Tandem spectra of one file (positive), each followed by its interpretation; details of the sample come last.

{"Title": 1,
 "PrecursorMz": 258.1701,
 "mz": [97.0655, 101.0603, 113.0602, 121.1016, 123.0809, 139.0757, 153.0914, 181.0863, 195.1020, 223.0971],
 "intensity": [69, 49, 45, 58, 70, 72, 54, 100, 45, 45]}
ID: Ion formula probably C13H24NO4+. Estimated probability 0.71. Elutes at 9.1 min.
Fragment ions: 97.0655 C6H9O+ (C7H15NO3 lost); 101.0603 C5H9O2+ (C8H15NO2 lost); 113.0602 C6H9O2+ (C7H15NO2 lost); 121.1016 C9H13+ (C4H11NO4 lost); 123.0809 C8H11O+ (C5H13NO3 lost); 139.0757 C8H11O2+ (C5H13NO2 lost); 153.0914 C9H13O2+ (C4H11NO2 lost); 181.0863 C10H13O3+ (C3H11NO lost); 195.1020 C11H15O3+ (C2H9NO lost)

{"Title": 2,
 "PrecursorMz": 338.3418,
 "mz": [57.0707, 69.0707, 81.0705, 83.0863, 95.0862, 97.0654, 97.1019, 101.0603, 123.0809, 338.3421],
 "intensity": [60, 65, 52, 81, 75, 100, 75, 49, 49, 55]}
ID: Likely formula C22H43NO ([M+H]+, ion C22H44NO+). Class: Fatty Acyls. Estimated probability 0.91. Elutes at 9.1 min.
Fragment ions: 57.0707 C4H9+; 69.0707 C5H9+; 81.0705 C6H9+; 83.0863 C6H11+; 95.0862 C7H11+; 97.0654 C6H9O+; 97.1019 C7H13+; 123.0809 C8H11O+; 338.3421 precursor

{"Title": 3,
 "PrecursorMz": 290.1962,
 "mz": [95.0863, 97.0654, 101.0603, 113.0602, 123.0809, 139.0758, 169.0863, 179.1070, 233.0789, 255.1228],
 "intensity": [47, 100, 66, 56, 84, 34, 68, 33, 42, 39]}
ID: Likely formula C14H24O5 ([M+NH4]+, ion C14H28NO5+). Estimated probability 0.87. Elutes at 9.2 min.
Fragment ions: 95.0863 C7H11+ (C7H17NO5 lost); 97.0654 C6H9O+ (C8H19NO4 lost); 101.0603 C5H9O2+ (C9H19NO3 lost); 113.0602 C6H9O2+ (C8H19NO3 lost); 123.0809 C8H11O+ (C6H17NO4 lost); 139.0758 C8H11O2+ (C6H17NO3 lost); 179.1070 C11H15O2+ (C3H13NO3 lost)

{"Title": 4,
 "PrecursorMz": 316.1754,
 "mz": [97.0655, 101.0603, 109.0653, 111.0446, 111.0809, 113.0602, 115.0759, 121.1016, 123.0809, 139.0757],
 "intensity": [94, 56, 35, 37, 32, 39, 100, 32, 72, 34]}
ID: Ion formula probably C15H26NO6+. Estimated probability 0.54. Elutes at 9.1 min.
Fragment ions: 97.0655 C6H9O+; 101.0603 C5H9O2+; 109.0653 C7H9O+; 111.0446 C6H7O2+; 111.0809 C7H11O+; 113.0602 C6H9O2+; 115.0759 C6H11O2+; 121.1016 C9H13+ (C6H13NO6 lost); 123.0809 C8H11O+ (C7H15NO5 lost); 139.0757 C8H11O2+ (C7H15NO4 lost)

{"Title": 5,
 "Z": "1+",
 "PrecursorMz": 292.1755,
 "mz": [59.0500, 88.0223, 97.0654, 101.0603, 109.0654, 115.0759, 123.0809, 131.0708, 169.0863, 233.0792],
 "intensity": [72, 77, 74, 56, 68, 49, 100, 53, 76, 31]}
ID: Likely formula C13H22O6 ([M+NH4]+, ion C13H26NO6+). Estimated probability 0.77. Elutes at 9.1 min.
Fragment ions: 59.0500 C3H7O+; 97.0654 C6H9O+ (C7H17NO5 lost); 101.0603 C5H9O2+ (C8H17NO4 lost); 109.0654 C7H9O+ (C6H17NO5 lost); 115.0759 C6H11O2+ (C7H15NO4 lost); 123.0809 C8H11O+ (C5H15NO5 lost); 131.0708 C6H11O3+ (C7H15NO3 lost)

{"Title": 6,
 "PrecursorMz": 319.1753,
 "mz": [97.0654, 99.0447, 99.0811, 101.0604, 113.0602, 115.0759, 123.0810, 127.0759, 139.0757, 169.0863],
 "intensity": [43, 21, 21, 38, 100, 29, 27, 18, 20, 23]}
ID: Likely formula C15H26O7 ([M+H]+, ion C15H27O7+). Estimated probability 0.72. Elutes at 9.1 min.
Fragment ions: 97.0654 C6H9O+; 99.0447 C5H7O2+; 99.0811 C6H11O+; 101.0604 C5H9O2+; 113.0602 C6H9O2+; 115.0759 C6H11O2+; 123.0810 C8H11O+ (C7H16O6 lost); 127.0759 C7H11O2+ (C8H16O5 lost); 139.0757 C8H11O2+ (C7H16O5 lost); 169.0863 C9H13O3+ (C6H14O4 lost)

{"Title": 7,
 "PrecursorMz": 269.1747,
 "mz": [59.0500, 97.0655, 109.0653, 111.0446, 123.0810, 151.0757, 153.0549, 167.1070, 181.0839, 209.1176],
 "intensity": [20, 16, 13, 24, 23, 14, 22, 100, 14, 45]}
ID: Likely formula C15H24O4 ([M+H]+, ion C15H25O4+). Estimated probability 0.82. Elutes at 9.1 min.
Fragment ions: 59.0500 C3H7O+; 97.0655 C6H9O+ (C9H16O3 lost); 109.0653 C7H9O+ (C8H16O3 lost); 111.0446 C6H7O2+ (C9H18O2 lost); 123.0810 C8H11O+ (C7H14O3 lost); 151.0757 C9H11O2+ (C6H14O2 lost); 153.0549 C8H9O3+ (C7H16O lost); 167.1070 C10H15O2+ (C5H10O2 lost); 209.1176 C12H17O3+ (C3H8O lost)

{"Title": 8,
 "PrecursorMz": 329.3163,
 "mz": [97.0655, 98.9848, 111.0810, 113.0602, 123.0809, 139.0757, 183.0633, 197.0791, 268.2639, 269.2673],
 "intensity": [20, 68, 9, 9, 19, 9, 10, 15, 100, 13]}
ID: Likely formula C19H40N2O2 ([M+H]+, ion C19H41N2O2+). Estimated probability 0.84. Elutes at 9.2 min.
Fragment ions: 97.0655 C6H9O+; 111.0810 C7H11O+; 113.0602 C6H9O2+; 123.0809 C8H11O+; 139.0757 C8H11O2+ (C11H30N2 lost); 268.2639 C17H34NO+ (C2H7NO lost)

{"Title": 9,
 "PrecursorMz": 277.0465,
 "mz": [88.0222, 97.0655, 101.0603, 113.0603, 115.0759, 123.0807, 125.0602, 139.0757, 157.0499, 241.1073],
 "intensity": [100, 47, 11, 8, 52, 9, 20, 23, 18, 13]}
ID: Fragments with one fitting formula: 125.0602 C7H9O2+, 115.0759 C6H11O2+, 113.0603 C6H9O2+, 101.0603 C5H9O2+, 97.0655 C6H9O+. Formula candidates: C10H11F2N2O3S+ (score 0.45, explains 82%). Elutes at 9.2 min.

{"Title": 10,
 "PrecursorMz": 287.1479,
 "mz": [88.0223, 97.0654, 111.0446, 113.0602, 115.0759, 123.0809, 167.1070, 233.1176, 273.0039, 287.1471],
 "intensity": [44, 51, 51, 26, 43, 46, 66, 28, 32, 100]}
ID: Precursor loses 3 H2O to 233.1176. Fragments with one fitting formula: 123.0809 C8H11O+, 115.0759 C6H11O2+, 113.0602 C6H9O2+, 111.0446 C6H7O2+, 97.0654 C6H9O+. Elutes at 9.2 min.

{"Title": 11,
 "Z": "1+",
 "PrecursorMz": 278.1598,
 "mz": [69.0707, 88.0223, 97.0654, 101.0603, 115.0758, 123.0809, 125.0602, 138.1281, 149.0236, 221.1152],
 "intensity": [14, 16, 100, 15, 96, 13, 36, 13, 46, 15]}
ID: Likely formula C12H20O6 ([M+NH4]+, ion C12H24NO6+). Estimated probability 0.84. Elutes at 9.1 min.
Fragment ions: 69.0707 C5H9+; 97.0654 C6H9O+ (C6H15NO5 lost); 101.0603 C5H9O2+ (C7H15NO4 lost); 115.0758 C6H11O2+ (C6H13NO4 lost); 123.0809 C8H11O+ (C4H13NO5 lost); 125.0602 C7H9O2+ (C5H15NO4 lost); 149.0236 C8H5O3+ (C4H19NO3 lost)

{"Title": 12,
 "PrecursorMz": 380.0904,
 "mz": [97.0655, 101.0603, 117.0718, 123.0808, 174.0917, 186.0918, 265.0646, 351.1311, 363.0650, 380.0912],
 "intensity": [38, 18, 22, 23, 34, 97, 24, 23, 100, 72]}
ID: Precursor loses NH3 to 363.0650. Fragments with one fitting formula: 123.0808 C8H11O+, 101.0603 C5H9O2+, 97.0655 C6H9O+. Formula candidates: C16H18N3O6S+ (score 0.43, explains 87%). Elutes at 9.1 min.

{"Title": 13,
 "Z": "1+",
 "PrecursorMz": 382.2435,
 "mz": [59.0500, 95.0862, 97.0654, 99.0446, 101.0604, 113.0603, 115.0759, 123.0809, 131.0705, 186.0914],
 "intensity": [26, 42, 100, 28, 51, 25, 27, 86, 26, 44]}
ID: Ion formula probably C17H36NO8+. Estimated probability 0.72. Elutes at 9.1 min.
Fragment ions: 59.0500 C3H7O+; 95.0862 C7H11+; 97.0654 C6H9O+; 99.0446 C5H7O2+; 101.0604 C5H9O2+; 113.0603 C6H9O2+; 115.0759 C6H11O2+; 123.0809 C8H11O+; 131.0705 C6H11O3+; 186.0914 C12H12NO+ (C5H24O7 lost)

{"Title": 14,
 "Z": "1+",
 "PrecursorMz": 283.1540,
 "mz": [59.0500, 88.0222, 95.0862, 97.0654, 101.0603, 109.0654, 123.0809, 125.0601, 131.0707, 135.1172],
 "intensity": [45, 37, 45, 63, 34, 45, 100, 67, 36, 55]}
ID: Likely formula C15H22O5 ([M+H]+, ion C15H23O5+). Estimated probability 0.85. Elutes at 9.1 min.
Structure candidates for C15H22O5 [M+H]+, most likely first: artemisinin, CC1CCC2C(C)C(=O)OC3OC4(C)CCC1C32OO4: 0.43; CC(=O)OC1CCC(C)(C)C23C=CC(C)(OO2)OC13C: 0.06; something else: 0.51
Fragment ions: 59.0500 C3H7O+; 95.0862 C7H11+ (C8H12O5 lost); 97.0654 C6H9O+ (C9H14O4 lost); 101.0603 C5H9O2+ (C10H14O3 lost); 109.0654 C7H9O+ (C8H14O4 lost); 123.0809 C8H11O+ (C7H12O4 lost); 125.0601 C7H9O2+ (C8H14O3 lost); 131.0707 C6H11O3+ (C9H12O2 lost); 135.1172 C10H15+ (C5H8O5 lost)

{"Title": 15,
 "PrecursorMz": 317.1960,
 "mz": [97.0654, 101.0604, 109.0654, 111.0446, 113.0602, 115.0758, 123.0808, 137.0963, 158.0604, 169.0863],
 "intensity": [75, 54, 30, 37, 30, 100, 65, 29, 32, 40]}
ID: Ion formula probably C16H29O6+. Estimated probability 0.57. Elutes at 9.1 min.
Structure candidates for C16H28O6 [M+H]+, most likely first: CCCCOC1C(C2COC(C)(C)O2)OC2OC(C)(C)OC21: 0.38; CC(C)COC1C(C2COC(C)(C)O2)OC2OC(C)(C)OC21: 0.03; something else: 0.59
Fragment ions: 97.0654 C6H9O+; 101.0604 C5H9O2+; 109.0654 C7H9O+; 111.0446 C6H7O2+; 113.0602 C6H9O2+; 115.0758 C6H11O2+; 123.0808 C8H11O+ (C8H18O5 lost); 137.0963 C9H13O+ (C7H16O5 lost); 169.0863 C9H13O3+ (C7H16O3 lost)

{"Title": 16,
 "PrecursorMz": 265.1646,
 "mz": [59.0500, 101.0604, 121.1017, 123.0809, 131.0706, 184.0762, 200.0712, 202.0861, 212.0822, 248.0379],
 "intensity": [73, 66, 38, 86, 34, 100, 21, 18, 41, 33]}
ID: Fragments with one fitting formula: 121.1017 C9H13+, 101.0604 C5H9O2+, 59.0500 C3H7O+. Elutes at 9.1 min.

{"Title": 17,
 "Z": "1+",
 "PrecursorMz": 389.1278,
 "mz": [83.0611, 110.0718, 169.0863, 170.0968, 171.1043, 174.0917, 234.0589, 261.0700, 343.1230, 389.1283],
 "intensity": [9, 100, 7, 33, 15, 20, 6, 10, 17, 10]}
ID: [M+H]+ of C18H20N4O4S, probably CN(C)c1cccc2c(S(=O)(=O)NC(Cc3cnc[nH]3)C(=O)O)cccc12. Class: Naphthalenes. Estimated probability 0.72. Elutes at 9.1 min.
Structure candidates for C18H20N4O4S [M+H]+, most likely first: CN(C)c1cccc2c(S(=O)(=O)NC(Cc3cnc[nH]3)C(=O)O)cccc12: 0.72; something else: 0.28
Fragment ions: 83.0611 C4H7N2+ from *Cc1cnc[nH]1; 110.0718 C5H8N3+ histidine immonium; 169.0863 C9H13O3+; 234.0589 C12H12NO2S+ from *S(=O)(=O)c1cccc2c(N(C)C)cccc12; 261.0700 C13H13N2O2S+ (C5H8N2O2 lost); 343.1230 C17H19N4O2S+ (CH2O2 lost); 389.1283 precursor

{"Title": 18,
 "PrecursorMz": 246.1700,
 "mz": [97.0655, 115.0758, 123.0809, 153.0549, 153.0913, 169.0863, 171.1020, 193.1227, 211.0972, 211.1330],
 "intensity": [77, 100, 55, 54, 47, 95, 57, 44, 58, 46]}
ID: Ion formula probably C12H24NO4+. Estimated probability 0.81. Elutes at 9.2 min.
Fragment ions: 97.0655 C6H9O+ (C6H15NO3 lost); 115.0758 C6H11O2+ (C6H13NO2 lost); 123.0809 C8H11O+ (C4H13NO3 lost); 153.0913 C9H13O2+ (C3H11NO2 lost); 169.0863 C9H13O3+ (C3H11NO lost); 193.1227 C12H17O2+ (2 H2O + NH3 lost); 211.1330 C12H19O3+ (H2O + NH3 lost)

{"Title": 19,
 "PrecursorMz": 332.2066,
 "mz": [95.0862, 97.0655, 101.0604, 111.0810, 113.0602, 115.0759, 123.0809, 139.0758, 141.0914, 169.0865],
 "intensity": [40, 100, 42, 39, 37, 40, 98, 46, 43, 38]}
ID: Likely formula C16H26O6 ([M+NH4]+, ion C16H30NO6+). Estimated probability 0.80. Elutes at 9.1 min.
Fragment ions: 95.0862 C7H11+; 97.0655 C6H9O+; 101.0604 C5H9O2+; 111.0810 C7H11O+; 113.0602 C6H9O2+; 115.0759 C6H11O2+; 123.0809 C8H11O+; 139.0758 C8H11O2+ (C8H19NO4 lost); 141.0914 C8H13O2+ (C8H17NO4 lost); 169.0865 C9H13O3+ (C7H17NO3 lost)

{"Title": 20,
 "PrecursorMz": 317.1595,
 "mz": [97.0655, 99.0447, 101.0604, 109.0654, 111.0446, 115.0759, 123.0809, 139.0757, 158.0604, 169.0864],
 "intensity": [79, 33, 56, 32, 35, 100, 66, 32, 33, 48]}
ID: Ion formula probably C15H25O7+. Estimated probability 0.57. Elutes at 9.1 min.
Fragment ions: 97.0655 C6H9O+; 99.0447 C5H7O2+; 101.0604 C5H9O2+; 109.0654 C7H9O+; 111.0446 C6H7O2+; 115.0759 C6H11O2+; 123.0809 C8H11O+ (C7H14O6 lost); 139.0757 C8H11O2+ (C7H14O5 lost); 169.0864 C9H13O3+ (C6H12O4 lost)

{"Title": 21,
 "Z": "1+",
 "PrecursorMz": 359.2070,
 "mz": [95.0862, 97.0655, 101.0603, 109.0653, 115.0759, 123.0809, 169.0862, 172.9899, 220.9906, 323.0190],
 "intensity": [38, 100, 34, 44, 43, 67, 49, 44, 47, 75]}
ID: Ion formula probably C18H31O7+. Estimated probability 0.79. Elutes at 9.1 min.
Fragment ions: 95.0862 C7H11+; 97.0655 C6H9O+; 101.0603 C5H9O2+; 109.0653 C7H9O+; 115.0759 C6H11O2+; 123.0809 C8H11O+; 169.0862 C9H13O3+ (C9H18O4 lost)

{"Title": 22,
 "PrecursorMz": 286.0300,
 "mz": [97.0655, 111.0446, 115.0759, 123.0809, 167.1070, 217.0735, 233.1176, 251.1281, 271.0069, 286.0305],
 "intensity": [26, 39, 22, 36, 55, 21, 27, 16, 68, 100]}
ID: No annotation. Elutes at 9.1 min.

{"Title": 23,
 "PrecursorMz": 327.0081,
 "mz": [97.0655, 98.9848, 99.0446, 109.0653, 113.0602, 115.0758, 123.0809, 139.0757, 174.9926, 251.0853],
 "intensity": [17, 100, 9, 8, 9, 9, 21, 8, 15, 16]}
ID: Likely formula C9H18Cl3O4P ([M+H]+, ion C9H19Cl3O4P+). Elutes at 9.1 min.

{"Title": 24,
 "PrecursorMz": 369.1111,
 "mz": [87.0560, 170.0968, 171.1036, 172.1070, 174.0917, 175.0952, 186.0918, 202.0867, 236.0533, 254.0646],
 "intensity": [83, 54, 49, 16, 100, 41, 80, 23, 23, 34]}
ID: Fragments with one fitting formula: 87.0560 C3H7N2O+. Elutes at 9.2 min.

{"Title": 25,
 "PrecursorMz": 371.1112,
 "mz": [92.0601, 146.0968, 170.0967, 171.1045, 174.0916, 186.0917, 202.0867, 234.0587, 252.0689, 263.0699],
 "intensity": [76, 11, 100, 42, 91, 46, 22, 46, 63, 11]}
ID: Fragments with one fitting formula: 146.0968 C10H12N+. Elutes at 9.1 min.

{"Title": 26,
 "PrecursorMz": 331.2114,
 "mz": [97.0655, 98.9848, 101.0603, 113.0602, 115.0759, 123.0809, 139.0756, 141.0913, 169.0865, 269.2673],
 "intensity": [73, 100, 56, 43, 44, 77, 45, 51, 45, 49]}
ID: Fragments with one fitting formula: 123.0809 C8H11O+, 115.0759 C6H11O2+, 113.0602 C6H9O2+, 101.0603 C5H9O2+, 97.0655 C6H9O+. Elutes at 9.1 min.

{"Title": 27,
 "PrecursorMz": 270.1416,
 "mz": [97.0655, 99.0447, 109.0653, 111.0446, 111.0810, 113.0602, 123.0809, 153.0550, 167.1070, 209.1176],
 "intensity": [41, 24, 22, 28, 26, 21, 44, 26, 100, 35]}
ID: Fragments with one fitting formula: 113.0602 C6H9O2+, 111.0810 C7H11O+, 99.0447 C5H7O2+, 97.0655 C6H9O+. Elutes at 9.1 min.

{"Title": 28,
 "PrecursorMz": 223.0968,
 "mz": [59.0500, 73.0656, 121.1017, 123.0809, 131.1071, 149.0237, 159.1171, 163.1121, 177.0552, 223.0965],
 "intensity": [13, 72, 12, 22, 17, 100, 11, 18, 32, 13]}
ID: [M+H]+ of C12H14O4, probably Diethyl phthalate, CCOC(=O)c1ccccc1C(=O)OCC. Estimated probability 0.78. Elutes at 9.2 min.
Structure candidates for C12H14O4 [M+H]+, most likely first: Diethyl phthalate, CCOC(=O)c1ccccc1C(=O)OCC: 0.78; something else: 0.22
Fragment ions: 59.0500 C3H7O+ (C9H8O3 lost); 73.0656 C4H9O+ (C8H6O3 lost); 121.1017 C9H13+ (C3H2O4 lost); 123.0809 C8H11O+ (C4H4O3 lost); 149.0237 C8H5O3+ (C4H10O lost); 177.0552 C10H9O3+ (C2H6O lost); 223.0965 precursor

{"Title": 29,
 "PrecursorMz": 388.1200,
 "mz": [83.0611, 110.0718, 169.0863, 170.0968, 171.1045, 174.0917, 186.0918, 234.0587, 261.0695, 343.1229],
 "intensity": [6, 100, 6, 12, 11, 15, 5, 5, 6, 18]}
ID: Fragments with one fitting formula: 110.0718 C5H8N3+, 83.0611 C4H7N2+. Often a marker: 110.0718 (histidine immonium); isomers are possible. Elutes at 9.1 min.

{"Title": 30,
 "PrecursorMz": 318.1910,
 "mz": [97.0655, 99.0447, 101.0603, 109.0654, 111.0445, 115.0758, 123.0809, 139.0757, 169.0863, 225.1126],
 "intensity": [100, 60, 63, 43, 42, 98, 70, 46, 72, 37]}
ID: Likely formula C15H24O6 ([M+NH4]+, ion C15H28NO6+). Estimated probability 0.87. Elutes at 9.1 min.
Fragment ions: 97.0655 C6H9O+; 99.0447 C5H7O2+; 101.0603 C5H9O2+; 109.0654 C7H9O+; 111.0445 C6H7O2+; 115.0758 C6H11O2+; 123.0809 C8H11O+ (C7H17NO5 lost); 139.0757 C8H11O2+ (C7H17NO4 lost); 169.0863 C9H13O3+ (C6H15NO3 lost); 225.1126 C12H17O4+ (C3H11NO2 lost)

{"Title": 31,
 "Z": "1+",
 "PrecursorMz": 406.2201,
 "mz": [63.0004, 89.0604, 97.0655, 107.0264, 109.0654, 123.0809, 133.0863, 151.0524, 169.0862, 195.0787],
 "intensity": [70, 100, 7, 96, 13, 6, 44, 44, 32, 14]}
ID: [M+NH4]+ of C16H33ClO8, probably OCCOCCOCCOCCOCCOCCOCCOCCCl. Estimated probability 0.73. Elutes at 9.2 min.
Structure candidates for C16H33ClO8 [M+NH4]+, most likely first: OCCOCCOCCOCCOCCOCCOCCOCCCl: 0.73; something else: 0.27
Fragment ions: 63.0004 C2H4Cl+; 89.0604 C4H9O2+ from *CCOCCO; 97.0655 C6H9O+; 107.0264 C4H8ClO+ from *CCOCCCl; 109.0654 C7H9O+; 123.0809 C8H11O+; 133.0863 C6H13O3+ from *CCOCCOCCO; 151.0524 C6H12ClO2+ from *CCOCCOCCCl; 169.0862 C9H13O3+; 195.0787 C8H16ClO3+ from *CCOCCOCCOCCCl

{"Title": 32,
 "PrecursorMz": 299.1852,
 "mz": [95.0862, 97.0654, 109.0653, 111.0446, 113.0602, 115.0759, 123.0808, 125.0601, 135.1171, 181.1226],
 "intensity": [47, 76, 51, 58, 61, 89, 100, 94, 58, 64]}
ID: Ion formula probably C16H27O5+. Estimated probability 0.56. Elutes at 9.1 min.
Structure candidates for C16H26O5 [M+H]+, most likely first: COC1C(=O)CCC(C)(O)C1(O)C1(C)OC1CC=C(C)C: 0.29; something else: 0.71
Fragment ions: 95.0862 C7H11+; 97.0654 C6H9O+; 109.0653 C7H9O+ (C9H18O4 lost); 111.0446 C6H7O2+ (C10H20O3 lost); 113.0602 C6H9O2+ (C10H18O3 lost); 115.0759 C6H11O2+ (C10H16O3 lost); 123.0808 C8H11O+ (C8H16O4 lost); 125.0601 C7H9O2+ (C9H18O3 lost); 135.1171 C10H15+ (C6H12O5 lost); 181.1226 C11H17O2+ (C5H10O3 lost)

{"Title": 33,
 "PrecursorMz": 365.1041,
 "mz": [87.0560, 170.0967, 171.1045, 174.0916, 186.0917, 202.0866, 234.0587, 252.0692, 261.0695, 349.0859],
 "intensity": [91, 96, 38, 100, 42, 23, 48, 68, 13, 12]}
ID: Fragments with one fitting formula: 87.0560 C3H7N2O+. Elutes at 9.1 min.

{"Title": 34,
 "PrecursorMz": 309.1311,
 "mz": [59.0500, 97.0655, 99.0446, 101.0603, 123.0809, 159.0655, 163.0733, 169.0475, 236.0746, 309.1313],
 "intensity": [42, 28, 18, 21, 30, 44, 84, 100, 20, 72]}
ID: Ion formula probably C14H22NaO6+. Estimated probability 0.59. Elutes at 9.2 min.
Fragment ions: 59.0500 C3H7O+; 97.0655 C6H9O+; 99.0446 C5H7O2+; 101.0603 C5H9O2+; 123.0809 C8H11O+ (C6H11NaO5 lost); 159.0655 C7H11O4+ (C7H11NaO2 lost); 163.0733 C8H12NaO2+ (C6H10O4 lost); 169.0475 C6H10NaO4+ (C8H12O2 lost); 309.1313 precursor

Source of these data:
Source given for the study: environmental samples
Study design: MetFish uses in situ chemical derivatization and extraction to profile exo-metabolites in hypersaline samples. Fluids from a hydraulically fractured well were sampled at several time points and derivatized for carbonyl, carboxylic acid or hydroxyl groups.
This injection: material: fracking fluid; method: amino acid targeted analysis
Study: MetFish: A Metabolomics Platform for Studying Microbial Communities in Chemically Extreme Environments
